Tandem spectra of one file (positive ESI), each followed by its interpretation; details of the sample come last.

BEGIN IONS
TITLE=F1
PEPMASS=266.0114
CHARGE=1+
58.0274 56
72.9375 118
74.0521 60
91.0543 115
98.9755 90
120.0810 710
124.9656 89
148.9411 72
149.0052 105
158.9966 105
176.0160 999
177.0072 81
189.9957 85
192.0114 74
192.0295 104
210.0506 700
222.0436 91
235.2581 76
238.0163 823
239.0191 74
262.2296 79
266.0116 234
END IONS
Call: Mass differences fit CO to 238.0163. By mass alone: 91.0543 C7H7+. RT 33 s.

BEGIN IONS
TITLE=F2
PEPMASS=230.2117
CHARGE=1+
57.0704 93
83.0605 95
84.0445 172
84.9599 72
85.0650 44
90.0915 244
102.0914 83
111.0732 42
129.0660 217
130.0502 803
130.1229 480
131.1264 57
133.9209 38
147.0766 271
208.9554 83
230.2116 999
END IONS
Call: Tentative composition C13H28NO2+. RT 57 s.

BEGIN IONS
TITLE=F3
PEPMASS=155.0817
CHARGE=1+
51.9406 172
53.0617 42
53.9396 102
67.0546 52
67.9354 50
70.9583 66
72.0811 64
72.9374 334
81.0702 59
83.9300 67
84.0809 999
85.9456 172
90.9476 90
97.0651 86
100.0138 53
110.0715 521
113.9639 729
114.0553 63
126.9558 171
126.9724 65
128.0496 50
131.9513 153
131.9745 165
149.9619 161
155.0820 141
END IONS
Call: Likely formula C7H10N2O2 ([M+H]+, ion C7H11N2O2+). Some main peaks are unassigned, so the spectrum may be mixed. RT 62 s.

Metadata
Sample origin: Homo sapiens
Acquired on: Q Exactive
This injection: material: serum
Study: U19 T1000 Serum Untargeted Metabolomics
MassIVE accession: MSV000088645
